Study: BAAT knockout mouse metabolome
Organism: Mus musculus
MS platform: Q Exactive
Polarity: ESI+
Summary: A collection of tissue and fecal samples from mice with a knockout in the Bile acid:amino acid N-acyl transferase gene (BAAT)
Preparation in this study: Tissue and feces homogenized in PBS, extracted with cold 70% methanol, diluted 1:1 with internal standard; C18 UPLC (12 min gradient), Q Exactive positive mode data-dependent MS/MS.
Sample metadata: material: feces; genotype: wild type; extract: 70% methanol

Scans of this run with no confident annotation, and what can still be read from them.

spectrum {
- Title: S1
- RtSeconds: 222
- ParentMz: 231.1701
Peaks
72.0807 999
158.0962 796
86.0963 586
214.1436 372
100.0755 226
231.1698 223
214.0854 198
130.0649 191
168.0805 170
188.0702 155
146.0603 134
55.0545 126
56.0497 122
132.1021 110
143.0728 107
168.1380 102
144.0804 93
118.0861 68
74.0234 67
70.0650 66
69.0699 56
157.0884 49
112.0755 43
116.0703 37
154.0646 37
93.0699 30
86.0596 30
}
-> C11H23N2O3+; most likely C11H22N2O3 as [M+H]+. No structure assigned. Likely class: Carboxylic acids and derivatives. (p = 0.99).
Peak formulas, by exact mass: 231.1698 = C11H23N2O3+ (precursor) | 214.1436 = C11H20NO3+ (loss of NH3) | 168.1380 = C10H18NO+ (loss of CH5NO2) | 132.1021 = C6H14NO2+ (loss of C5H9NO) | 118.0861 = C5H12NO2+ (loss of C6H11NO) | 112.0755 = C6H10NO+ (loss of C5H13NO2) | 100.0755 = C5H10NO+ (loss of C6H13NO2) | 86.0963 = C5H12N+ (loss of C6H11NO3) | 74.0234 = C2H4NO2+ (loss of C9H19NO) | 72.0807 = C4H10N+ (loss of C7H13NO3) | 70.0650 = C4H8N+ (loss of C7H15NO3) | 69.0699 = C5H9+ (loss of C6H14N2O3) | 56.0497 = C3H6N+ (loss of C8H17NO3) | 55.0545 = C4H7+ (loss of C7H16N2O3)
Possible structures for C11H22N2O3 [M+H]+ (probability): Valylleucine, CC(C)CC(NC(=O)C(N)C(C)C)C(=O)O (0.20) | ValylIsoleucine, CCC(C)C(NC(=O)C(N)C(C)C)C(=O)O (0.08) | 2-(5-aminopentanoylamino)-4-methylpentanoic acid, CC(C)CC(NC(=O)CCCCN)C(=O)O (0.05) | something else (0.67)

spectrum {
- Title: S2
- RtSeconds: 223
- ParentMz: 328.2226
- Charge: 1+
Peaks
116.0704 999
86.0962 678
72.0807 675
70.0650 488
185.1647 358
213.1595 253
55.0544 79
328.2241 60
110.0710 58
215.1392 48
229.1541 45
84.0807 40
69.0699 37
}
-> Tentatively Leu-Val-Pro, CC(C)CC(N)C(=O)NC(C(=O)N1CCCC1C(=O)O)C(C)C or a related isomer (C16H29N3O4, [M+H]+). Likely class: Carboxylic acids and derivatives. (p = 0.52).
Peak formulas, by exact mass: 328.2241 = C16H30N3O4+ (precursor) | 229.1541 = C11H21N2O3+ (loss of C5H9NO) | 215.1392 = C10H19N2O3+ (loss of C6H11NO) | 213.1595 = C11H21N2O2+ (loss of C5H9NO2) | 185.1647 = C10H21N2O+ (loss of C6H9NO3) | 116.0704 = C5H10NO2+ | 110.0710 = C5H8N3+ | 86.0962 = C5H12N+ | 84.0807 = C5H10N+ | 72.0807 = C4H10N+ | 70.0650 = C4H8N+ | 55.0544 = C4H7+
Possible structures for C16H29N3O4 [M+H]+ (probability): Ile-Val-Pro, CCC(C)C(N)C(=O)NC(C(=O)N1CCCC1C(=O)O)C(C)C (0.10) | Val-Ile-Pro, CCC(C)C(NC(=O)C(N)C(C)C)C(=O)N1CCCC1C(=O)O (0.08) | Leu-Val-Pro, CC(C)CC(N)C(=O)NC(C(=O)N1CCCC1C(=O)O)C(C)C (0.06) | Val-Leu-Pro, CC(C)CC(NC(=O)C(N)C(C)C)C(=O)N1CCCC1C(=O)O (0.04) | something else (0.72)

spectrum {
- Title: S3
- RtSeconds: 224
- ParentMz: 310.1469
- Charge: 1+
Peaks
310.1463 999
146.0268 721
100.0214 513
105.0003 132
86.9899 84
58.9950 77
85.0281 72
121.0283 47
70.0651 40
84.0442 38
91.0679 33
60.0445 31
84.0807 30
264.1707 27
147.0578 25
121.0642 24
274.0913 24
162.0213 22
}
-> Ranked ion formulas (unconfirmed): C16H24NO3S+ (score 0.81, explains 90%). The first would be C16H23NO3S as [M+H]+. Under C16H24NO3S+: assigned ions: 146.0268 C5H8NO2S+, 121.0283 C7H5O2+, 105.0003 C3H5O2S+, 100.0214 C4H6NS+, 86.9899 C3H3OS+, 85.0281 C4H5O2+, 84.0807 C5H10N+, 84.0442 C4H6NO+, 70.0651 C4H8N+, 60.0445 C2H6NO+, 58.9950 C2H3S+.

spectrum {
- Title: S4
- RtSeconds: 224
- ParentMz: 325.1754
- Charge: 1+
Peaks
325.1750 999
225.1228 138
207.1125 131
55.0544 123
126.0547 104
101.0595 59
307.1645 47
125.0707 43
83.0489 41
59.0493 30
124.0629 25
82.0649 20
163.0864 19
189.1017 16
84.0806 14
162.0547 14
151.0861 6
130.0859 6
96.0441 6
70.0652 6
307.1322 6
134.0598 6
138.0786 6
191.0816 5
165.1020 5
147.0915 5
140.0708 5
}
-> Best ion formula, uncertain: C16H25N2O5+. This ion alone may not settle the call. (p = 0.73).
Peak formulas, by exact mass: 325.1750 = C16H25N2O5+ (precursor) | 307.1645 = C16H23N2O4+ (loss of H2O) | 225.1228 = C11H17N2O3+ (loss of C5H8O2) | 207.1125 = C11H15N2O2+ (loss of C5H10O3) | 189.1017 = C11H13N2O+ (loss of C5H12O4) | 163.0864 = C9H11N2O+ (loss of C7H14O4) | 162.0547 = C9H8NO2+ (loss of C7H17NO3) | 151.0861 = C8H11N2O+ (loss of C8H14O4) | 134.0598 = C8H8NO+ (loss of C8H17NO4) | 130.0859 = C6H12NO2+ (loss of C10H13NO3) | 126.0547 = C6H8NO2+ (loss of C10H17NO3) | 125.0707 = C6H9N2O+ | 124.0629 = C6H8N2O+• | 101.0595 = C5H9O2+ | 96.0441 = C5H6NO+ | 84.0806 = C5H10N+ | 83.0489 = C5H7O+ | 82.0649 = C5H8N+ | 70.0652 = C4H8N+ | 59.0493 = C3H7O+ | 55.0544 = C4H7+

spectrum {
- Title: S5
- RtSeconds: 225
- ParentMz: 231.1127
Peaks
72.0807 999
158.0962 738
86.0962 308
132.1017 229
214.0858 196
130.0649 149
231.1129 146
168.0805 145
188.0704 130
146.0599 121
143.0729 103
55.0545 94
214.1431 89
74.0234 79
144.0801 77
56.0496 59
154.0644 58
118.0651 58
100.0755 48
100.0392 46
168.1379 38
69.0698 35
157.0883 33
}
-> [M+H]+ of C13H14N2O2, probably Tetrahydroharman-3-carboxylic acid, CC1NC(C(=O)O)Cc2c1[nH]c1ccccc21. (p = 0.78).
Peak formulas, by exact mass: 231.1129 = C13H15N2O2+ (precursor) | 214.0858 = C13H12NO2+ (loss of NH3) | 188.0704 = C11H10NO2+ (loss of C2H5N) | 168.0805 = C12H10N+ (loss of CH5NO2) | 158.0962 = C11H12N+ (loss of C2H3NO2) | 154.0644 = C11H8N+ (loss of C2H7NO2) | 146.0599 = C9H8NO+ (loss of C4H7NO) | 144.0801 = C10H10N+ (loss of C3H5NO2) | 143.0729 = C10H9N+• | 130.0649 = C9H8N+ indolylmethyl (quinolinium) | 118.0651 = C8H8N+ (loss of C5H7NO2) | 100.0755 = C5H10NO+ (loss of C8H5NO) | 100.0392 = C4H6NO2+ (loss of C9H9N) | 74.0234 = C2H4NO2+ (loss of C11H11N) | 72.0807 = C4H10N+ (loss of C9H5NO2) | 56.0496 = C3H6N+ (loss of C10H9NO2) | 55.0545 = C4H7+ (loss of C9H8N2O2)
Possible structures for C13H14N2O2 [M+H]+ (probability): Tetrahydroharman-3-carboxylic acid, CC1NC(C(=O)O)Cc2c1[nH]c1ccccc21 (0.78) | CC1c2c([nH]c3ccccc23)CNC1C(=O)O (0.04) | something else (0.18)

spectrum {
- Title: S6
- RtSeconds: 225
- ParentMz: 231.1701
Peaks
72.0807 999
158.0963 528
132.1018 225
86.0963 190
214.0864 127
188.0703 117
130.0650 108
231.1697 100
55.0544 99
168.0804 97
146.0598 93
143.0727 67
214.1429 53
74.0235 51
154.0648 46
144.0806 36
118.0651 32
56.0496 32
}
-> C11H23N2O3+; most likely C11H22N2O3 as [M+H]+. No structure assigned. Likely class: Carboxylic acids and derivatives. (p = 0.99).
Peak formulas, by exact mass: 231.1697 = C11H23N2O3+ (precursor) | 214.1429 = C11H20NO3+ (loss of NH3) | 132.1018 = C6H14NO2+ (loss of C5H9NO) | 86.0963 = C5H12N+ (loss of C6H11NO3) | 74.0235 = C2H4NO2+ (loss of C9H19NO) | 72.0807 = C4H10N+ (loss of C7H13NO3) | 55.0544 = C4H7+ (loss of C7H16N2O3)
Possible structures for C11H22N2O3 [M+H]+ (probability): Valylleucine, CC(C)CC(NC(=O)C(N)C(C)C)C(=O)O (0.20) | ValylIsoleucine, CCC(C)C(NC(=O)C(N)C(C)C)C(=O)O (0.08) | 2-(5-aminopentanoylamino)-4-methylpentanoic acid, CC(C)CC(NC(=O)CCCCN)C(=O)O (0.05) | something else (0.67)

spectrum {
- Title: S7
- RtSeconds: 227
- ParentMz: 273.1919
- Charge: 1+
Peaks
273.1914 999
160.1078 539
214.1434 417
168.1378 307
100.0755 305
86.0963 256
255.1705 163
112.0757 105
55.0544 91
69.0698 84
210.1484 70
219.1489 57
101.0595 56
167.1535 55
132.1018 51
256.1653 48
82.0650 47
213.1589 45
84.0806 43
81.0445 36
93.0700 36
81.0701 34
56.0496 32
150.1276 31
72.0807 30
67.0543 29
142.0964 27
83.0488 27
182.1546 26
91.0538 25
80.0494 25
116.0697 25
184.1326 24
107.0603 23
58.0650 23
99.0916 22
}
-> C12H25N4O3+; most likely C12H24N4O3 as [M+H]+. No structure assigned. Likely class: Carboxylic acids and derivatives. (p = 0.81).
Peak formulas, by exact mass: 273.1914 = C12H25N4O3+ (precursor) | 256.1653 = C12H22N3O3+ (loss of NH3) | 214.1434 = C11H20NO3+ (loss of CH5N3) | 213.1589 = C11H21N2O2+ (loss of CH4N2O) | 184.1326 = C10H18NO2+ (loss of C2H7N3O) | 182.1546 = C11H20NO+ (loss of CH5N3O2) | 168.1378 = C10H18NO+ (loss of C2H7N3O2) | 167.1535 = C10H19N2+ (loss of C2H6N2O3) | 160.1078 = C6H14N3O2+ (loss of C6H11NO) | 150.1276 = C10H16N+ (loss of C2H9N3O3) | 142.0964 = C6H12N3O+ (loss of C6H13NO2) | 132.1018 = C6H14NO2+ (loss of C6H11N3O) | 116.0697 = C5H10NO2+ (loss of C7H15N3O) | 112.0757 = C6H10NO+ (loss of C6H15N3O2) | 107.0603 = C6H7N2+ (loss of C6H18N2O3) | 101.0595 = C5H9O2+ (loss of C7H16N4O) | 100.0755 = C5H10NO+ (loss of C7H15N3O2) | 99.0916 = C5H11N2+ (loss of C7H14N2O3) | 93.0700 = C7H9+ (loss of C5H16N4O3) | 91.0538 = C7H7+ (loss of C5H18N4O3) | 86.0963 = C5H12N+ (loss of C7H13N3O3) | 84.0806 = C5H10N+ (loss of C7H15N3O3) | 83.0488 = C5H7O+ (loss of C7H18N4O2) | 82.0650 = C5H8N+ (loss of C7H17N3O3) | 81.0701 = C6H9+ (loss of C6H16N4O3) | 81.0445 = C4H5N2+ (loss of C8H20N2O3) | 80.0494 = C5H6N+ (loss of C7H19N3O3) | 72.0807 = C4H10N+ | 69.0698 = C5H9+ | 67.0543 = C5H7+ | 58.0650 = C3H8N+ | 56.0496 = C3H6N+ | 55.0544 = C4H7+
Possible structures for C12H24N4O3 [M+H]+ (probability): CCC(C)C(NC(=O)CCCCNC(=N)N)C(=O)O (in silico) (0.14) | CC(C)CC(NC(=O)CCCCNC(=N)N)C(=O)O (in silico) (0.05) | something else (0.81)

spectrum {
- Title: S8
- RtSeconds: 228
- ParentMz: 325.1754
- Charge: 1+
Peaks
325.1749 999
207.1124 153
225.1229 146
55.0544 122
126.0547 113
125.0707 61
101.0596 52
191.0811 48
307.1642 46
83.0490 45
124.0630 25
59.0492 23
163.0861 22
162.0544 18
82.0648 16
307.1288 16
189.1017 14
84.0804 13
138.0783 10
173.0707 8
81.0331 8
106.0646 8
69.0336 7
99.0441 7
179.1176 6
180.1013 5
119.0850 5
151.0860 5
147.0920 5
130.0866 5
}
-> Best ion formula, uncertain: C16H25N2O5+. This ion alone may not settle the call. (p = 0.70).
Peak formulas, by exact mass: 325.1749 = C16H25N2O5+ (precursor) | 307.1642 = C16H23N2O4+ (loss of H2O) | 225.1229 = C11H17N2O3+ (loss of C5H8O2) | 207.1124 = C11H15N2O2+ (loss of C5H10O3) | 191.0811 = C10H11N2O2+ (loss of C6H14O3) | 189.1017 = C11H13N2O+ (loss of C5H12O4) | 173.0707 = C10H9N2O+ (loss of C6H16O4) | 163.0861 = C9H11N2O+ (loss of C7H14O4) | 162.0544 = C9H8NO2+ (loss of C7H17NO3) | 126.0547 = C6H8NO2+ (loss of C10H17NO3) | 125.0707 = C6H9N2O+ | 124.0630 = C6H8N2O+• | 106.0646 = C7H8N+ | 101.0596 = C5H9O2+ | 99.0441 = C5H7O2+ | 84.0804 = C5H10N+ | 83.0490 = C5H7O+ | 82.0648 = C5H8N+ | 81.0331 = C5H5O+ | 69.0336 = C4H5O+ | 59.0492 = C3H7O+ | 55.0544 = C4H7+

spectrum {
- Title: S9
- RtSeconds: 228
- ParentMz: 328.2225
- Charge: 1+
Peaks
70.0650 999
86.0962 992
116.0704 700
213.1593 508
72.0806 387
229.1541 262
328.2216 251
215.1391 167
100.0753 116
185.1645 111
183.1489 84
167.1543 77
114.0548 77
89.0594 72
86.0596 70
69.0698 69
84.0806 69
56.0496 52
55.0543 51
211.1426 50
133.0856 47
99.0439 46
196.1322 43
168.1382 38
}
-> Tentatively Leu-Val-Pro, CC(C)CC(N)C(=O)NC(C(=O)N1CCCC1C(=O)O)C(C)C or a related isomer (C16H29N3O4, [M+H]+). Likely class: Carboxylic acids and derivatives. (p = 0.52).
Peak formulas, by exact mass: 328.2216 = C16H30N3O4+ (precursor) | 229.1541 = C11H21N2O3+ (loss of C5H9NO) | 215.1391 = C10H19N2O3+ (loss of C6H11NO) | 213.1593 = C11H21N2O2+ (loss of C5H9NO2) | 196.1322 = C11H18NO2+ (loss of C5H12N2O2) | 185.1645 = C10H21N2O+ (loss of C6H9NO3) | 183.1489 = C10H19N2O+ (loss of C6H11NO3) | 167.1543 = C10H19N2+ (loss of C6H11NO4) | 116.0704 = C5H10NO2+ | 114.0548 = C5H8NO2+ | 100.0753 = C5H10NO+ | 99.0439 = C5H7O2+ | 86.0962 = C5H12N+ | 86.0596 = C4H8NO+ | 84.0806 = C5H10N+ | 72.0806 = C4H10N+ | 70.0650 = C4H8N+ | 69.0698 = C5H9+ | 56.0496 = C3H6N+ | 55.0543 = C4H7+
Possible structures for C16H29N3O4 [M+H]+ (probability): Ile-Val-Pro, CCC(C)C(N)C(=O)NC(C(=O)N1CCCC1C(=O)O)C(C)C (0.14) | Leu-Val-Pro, CC(C)CC(N)C(=O)NC(C(=O)N1CCCC1C(=O)O)C(C)C (0.06) | Val-Ile-Pro, CCC(C)C(NC(=O)C(N)C(C)C)C(=O)N1CCCC1C(=O)O (0.06) | something else (0.74)

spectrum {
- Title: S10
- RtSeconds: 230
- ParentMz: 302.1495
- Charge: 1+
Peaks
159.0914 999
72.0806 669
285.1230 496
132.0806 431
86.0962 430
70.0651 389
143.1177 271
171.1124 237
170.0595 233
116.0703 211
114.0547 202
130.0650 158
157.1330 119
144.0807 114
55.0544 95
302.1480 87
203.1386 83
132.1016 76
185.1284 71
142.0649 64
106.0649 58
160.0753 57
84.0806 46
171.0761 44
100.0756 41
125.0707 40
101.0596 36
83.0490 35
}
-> Likely trp-pro, NC(Cc1c[nH]c2ccccc12)C(=O)N1CCCC1C(=O)O or a close isomer (C16H19N3O3, [M+H]+). Likely class: Carboxylic acids and derivatives. (p = 0.80).
Peak formulas, by exact mass: 302.1480 = C16H20N3O3+ (precursor) | 285.1230 = C16H17N2O3+ (loss of NH3) | 171.1124 = C8H15N2O2+ (loss of C8H5NO) | 171.0761 = C7H11N2O3+ (loss of C9H9N) | 170.0595 = C11H8NO+ (loss of C5H12N2O2) | 160.0753 = C10H10NO+ (loss of C6H10N2O2) | 159.0914 = C10H11N2+ (loss of C6H9NO3) | 144.0807 = C10H10N+ (loss of C6H10N2O3) | 143.1177 = C7H15N2O+ (loss of C9H5NO2) | 142.0649 = C10H8N+ (loss of C6H12N2O3) | 132.1016 = C6H14NO2+ (loss of C10H6N2O) | 132.0806 = C9H10N+ (loss of C7H10N2O3) | 130.0650 = C9H8N+ (loss of C7H12N2O3) | 125.0707 = C6H9N2O+ (loss of C10H11NO2) | 116.0703 = C5H10NO2+ (loss of C11H10N2O) | 114.0547 = C5H8NO2+ (loss of C11H12N2O) | 106.0649 = C7H8N+ (loss of C9H12N2O3) | 100.0756 = C5H10NO+ | 86.0962 = C5H12N+ | 84.0806 = C5H10N+ | 72.0806 = C4H10N+ | 70.0651 = C4H8N+ | 55.0544 = C4H7+
Possible structures for C16H19N3O3 [M+H]+ (probability): trp-pro, NC(Cc1c[nH]c2ccccc12)C(=O)N1CCCC1C(=O)O (0.80) | something else (0.20)

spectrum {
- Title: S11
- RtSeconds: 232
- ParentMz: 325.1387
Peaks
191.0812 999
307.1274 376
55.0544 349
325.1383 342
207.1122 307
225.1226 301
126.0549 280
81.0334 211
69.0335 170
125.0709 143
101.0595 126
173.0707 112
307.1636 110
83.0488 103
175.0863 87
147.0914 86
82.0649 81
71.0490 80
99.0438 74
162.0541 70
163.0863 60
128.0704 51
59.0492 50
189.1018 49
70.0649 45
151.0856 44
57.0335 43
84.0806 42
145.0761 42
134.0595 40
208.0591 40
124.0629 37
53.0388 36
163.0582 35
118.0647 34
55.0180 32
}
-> Tentatively Quinoxalinedione + 2Methyl +, Cc1cc2[nH]c(=O)c(=O)n(CC(O)C(O)C(O)CO)c2cc1C (C15H20N2O6, [M+H]+). (p = 0.63).
Peak formulas, by exact mass: 325.1383 = C15H21N2O6+ (precursor) | 307.1274 = C15H19N2O5+ (loss of H2O) | 225.1226 = C11H17N2O3+ (loss of C4H4O3) | 207.1122 = C11H15N2O2+ (loss of C4H6O4) | 191.0812 = C10H11N2O2+ (loss of C5H10O4) | 189.1018 = C11H13N2O+ (loss of C4H8O5) | 175.0863 = C10H11N2O+ (loss of C5H10O5) | 173.0707 = C10H9N2O+ (loss of C5H12O5) | 163.0863 = C9H11N2O+ (loss of C6H10O5) | 162.0541 = C9H8NO2+ (loss of C6H13NO4) | 151.0856 = C8H11N2O+ (loss of C7H10O5) | 147.0914 = C9H11N2+ (loss of C6H10O6) | 145.0761 = C9H9N2+ (loss of C6H12O6) | 134.0595 = C8H8NO+ (loss of C7H13NO5) | 128.0704 = C6H10NO2+ (loss of C9H11NO4) | 126.0549 = C6H8NO2+ (loss of C9H13NO4) | 125.0709 = C6H9N2O+ | 101.0595 = C5H9O2+ | 99.0438 = C5H7O2+ | 84.0806 = C5H10N+ | 83.0488 = C5H7O+ | 82.0649 = C5H8N+ | 81.0334 = C5H5O+ | 71.0490 = C4H7O+ | 70.0649 = C4H8N+ | 69.0335 = C4H5O+ | 59.0492 = C3H7O+ | 57.0335 = C3H5O+ | 55.0544 = C4H7+
Possible structures for C15H20N2O6 [M+H]+ (probability): Quinoxalinedione + 2Methyl +, Cc1cc2[nH]c(=O)c(=O)n(CC(O)C(O)C(O)CO)c2cc1C (0.63) | Cc1cc2[nH]c(=O)c(=O)n(C(O)C(O)C(O)CCO)c2cc1C (in silico) (0.03) | something else (0.34)

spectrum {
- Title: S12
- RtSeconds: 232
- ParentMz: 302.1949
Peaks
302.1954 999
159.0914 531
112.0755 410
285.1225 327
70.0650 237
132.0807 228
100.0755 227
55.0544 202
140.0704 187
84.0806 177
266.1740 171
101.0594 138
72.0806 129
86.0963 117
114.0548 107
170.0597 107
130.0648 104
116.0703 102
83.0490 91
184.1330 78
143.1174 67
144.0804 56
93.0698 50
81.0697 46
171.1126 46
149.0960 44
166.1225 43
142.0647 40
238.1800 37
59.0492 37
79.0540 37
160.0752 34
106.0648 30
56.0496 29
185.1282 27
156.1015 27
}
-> Best ion formula, uncertain: C15H28NO5+. (p = 0.67).
Peak formulas, by exact mass: 302.1954 = C15H28NO5+ (precursor) | 266.1740 = C15H24NO3+ (loss of 2 H2O) | 238.1800 = C14H24NO2+ (loss of CH2O2 + H2O) | 184.1330 = C10H18NO2+ (loss of C5H10O3) | 166.1225 = C10H16NO+ (loss of C5H12O4) | 160.0752 = C10H10NO+ (loss of C5H18O4) | 156.1015 = C8H14NO2+ (loss of C7H14O3) | 149.0960 = C10H13O+ (loss of C5H15NO4) | 144.0804 = C10H10N+ (loss of C5H18O5) | 142.0647 = C10H8N+ (loss of C5H20O5) | 140.0704 = C7H10NO2+ (loss of C8H18O3) | 132.0807 = C9H10N+ (loss of C6H18O5) | 130.0648 = C9H8N+ (loss of C6H20O5) | 116.0703 = C5H10NO2+ (loss of C10H18O3) | 114.0548 = C5H8NO2+ (loss of C10H20O3) | 112.0755 = C6H10NO+ (loss of C9H18O4) | 106.0648 = C7H8N+ (loss of C8H20O5) | 101.0594 = C5H9O2+ | 100.0755 = C5H10NO+ | 93.0698 = C7H9+ | 86.0963 = C5H12N+ | 84.0806 = C5H10N+ | 83.0490 = C5H7O+ | 81.0697 = C6H9+ | 79.0540 = C6H7+ | 72.0806 = C4H10N+ | 70.0650 = C4H8N+ | 59.0492 = C3H7O+ | 56.0496 = C3H6N+ | 55.0544 = C4H7+

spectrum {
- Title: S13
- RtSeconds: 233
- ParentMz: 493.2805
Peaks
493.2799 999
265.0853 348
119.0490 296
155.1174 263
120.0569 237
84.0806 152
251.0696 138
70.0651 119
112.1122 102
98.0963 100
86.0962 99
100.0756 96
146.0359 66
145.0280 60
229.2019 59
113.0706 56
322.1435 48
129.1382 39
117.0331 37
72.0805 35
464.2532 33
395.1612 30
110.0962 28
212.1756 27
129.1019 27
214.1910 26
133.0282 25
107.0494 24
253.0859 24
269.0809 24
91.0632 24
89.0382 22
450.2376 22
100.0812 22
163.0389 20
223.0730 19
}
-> C28H37N4O4+; most likely C28H36N4O4 as [M+H]+. No structure assigned. (p = 0.77).
Peak formulas, by exact mass: 493.2799 = C28H37N4O4+ (precursor) | 464.2532 = C27H34N3O4+ (loss of CH3N) | 450.2376 = C26H32N3O4+ (loss of C2H5N) | 322.1435 = C20H20NO3+ (loss of C8H17N3O) | 265.0853 = C17H13O3+ | 253.0859 = C16H13O3+ | 251.0696 = C16H11O3+ | 229.2019 = C11H25N4O+ | 214.1910 = C11H24N3O+ | 212.1756 = C11H22N3O+ | 163.0389 = C9H7O3+ | 155.1174 = C8H15N2O+ | 146.0359 = C9H6O2+• | 145.0280 = C9H5O2+ | 133.0282 = C8H5O2+ | 129.1382 = C7H17N2+ | 129.1019 = C6H13N2O+ | 120.0569 = C8H8O+• | 119.0490 = C8H7O+ | 117.0331 = C8H5O+ | 113.0706 = C5H9N2O+ | 112.1122 = C7H14N+ | 110.0962 = C7H12N+ | 107.0494 = C7H7O+ | 100.0756 = C5H10NO+ | 98.0963 = C6H12N+ | 89.0382 = C7H5+ | 86.0962 = C5H12N+ | 84.0806 = C5H10N+ | 72.0805 = C4H10N+ | 70.0651 = C4H8N+
Possible structures for C28H36N4O4 [M+H]+ (probability): O=C1C2c3cc(ccc3OC2c2ccc(O)cc2)C2CC(O)=NCCCN1CCCCNCCCN2 (0.24) | O=C1CC2NCCCNCCCCN(CCCN1)C(=O)C=Cc1ccc(O)c(c1)Oc1ccc2cc1 (0.20) | O=C1CC2NCCCNCCCCN(CCCN1)C(=O)C1c3c(cccc32)OC1c1ccc(O)cc1 (0.06) | O=C1CC2NCCCCNCCCN(CCCN1)C(=O)C1c3cc2ccc3OC1c1ccc(O)cc1 (0.03) | something else (0.47)

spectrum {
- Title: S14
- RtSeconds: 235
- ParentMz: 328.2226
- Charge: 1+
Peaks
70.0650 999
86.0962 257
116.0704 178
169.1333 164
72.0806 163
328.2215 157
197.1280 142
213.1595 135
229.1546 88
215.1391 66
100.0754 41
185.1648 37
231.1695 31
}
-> Tentatively Leu-Val-Pro, CC(C)CC(N)C(=O)NC(C(=O)N1CCCC1C(=O)O)C(C)C or a related isomer (C16H29N3O4, [M+H]+). Likely class: Carboxylic acids and derivatives. (p = 0.52).
Peak formulas, by exact mass: 328.2215 = C16H30N3O4+ (precursor) | 229.1546 = C11H21N2O3+ (loss of C5H9NO) | 215.1391 = C10H19N2O3+ (loss of C6H11NO) | 213.1595 = C11H21N2O2+ (loss of C5H9NO2) | 197.1280 = C10H17N2O2+ (loss of C6H13NO2) | 169.1333 = C9H17N2O+ (loss of C7H13NO3) | 116.0704 = C5H10NO2+ | 100.0754 = C5H10NO+ | 86.0962 = C5H12N+ | 72.0806 = C4H10N+ | 70.0650 = C4H8N+
Possible structures for C16H29N3O4 [M+H]+ (probability): Ile-Val-Pro, CCC(C)C(N)C(=O)NC(C(=O)N1CCCC1C(=O)O)C(C)C (0.14) | Leu-Val-Pro, CC(C)CC(N)C(=O)NC(C(=O)N1CCCC1C(=O)O)C(C)C (0.06) | Val-Ile-Pro, CCC(C)C(NC(=O)C(N)C(C)C)C(=O)N1CCCC1C(=O)O (0.06) | something else (0.74)

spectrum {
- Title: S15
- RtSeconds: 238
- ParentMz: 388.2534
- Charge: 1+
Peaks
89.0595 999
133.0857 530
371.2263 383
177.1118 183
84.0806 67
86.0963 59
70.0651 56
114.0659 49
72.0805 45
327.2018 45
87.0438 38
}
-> [M+NH4]+ of C16H34O9, probably Octaethylene glycol, OCCOCCOCCOCCOCCOCCOCCOCCO. Likely class: Organooxygen compounds. (p = 0.90).
Peak formulas, by exact mass: 371.2263 = C16H35O9+ (loss of NH3) | 327.2018 = C14H31O8+ (*OCCOCCOCCOCCOCCOCCOCCO) | 177.1118 = C8H17O4+ (*CCOCCOCCOCCO) | 133.0857 = C6H13O3+ (*CCOCCOCCO) | 89.0595 = C4H9O2+ (*CCOCCO)
Possible structures for C16H34O9 [M+NH4]+ (probability): Octaethylene glycol, OCCOCCOCCOCCOCCOCCOCCOCCO (0.90) | something else (0.10)

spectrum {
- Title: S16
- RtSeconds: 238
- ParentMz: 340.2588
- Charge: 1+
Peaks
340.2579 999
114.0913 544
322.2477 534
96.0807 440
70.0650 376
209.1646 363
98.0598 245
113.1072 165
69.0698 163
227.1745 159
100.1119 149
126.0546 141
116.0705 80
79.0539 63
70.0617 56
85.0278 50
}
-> [M+H]+ of C18H33N3O3, probably O=C1CCCCCNC(=O)CCCCCNC(=O)CCCCCN1. Likely class: Lactams. (p = 0.72).
Peak formulas, by exact mass: 340.2579 = C18H34N3O3+ (precursor) | 322.2477 = C18H32N3O2+ (loss of H2O) | 227.1745 = C12H23N2O2+ (loss of C6H11NO) | 209.1646 = C12H21N2O+ (loss of C6H13NO2) | 126.0546 = C6H8NO2+ | 116.0705 = C5H10NO2+ | 114.0913 = C6H12NO+ | 113.1072 = C6H13N2+ | 100.1119 = C6H14N+ | 98.0598 = C5H8NO+ | 96.0807 = C6H10N+ | 85.0278 = C4H5O2+ | 79.0539 = C6H7+ | 70.0650 = C4H8N+ | 69.0698 = C5H9+
Possible structures for C18H33N3O3 [M+H]+ (probability): O=C1CCCCCNC(=O)CCCCCNC(=O)CCCCCN1 (0.72) | something else (0.28)
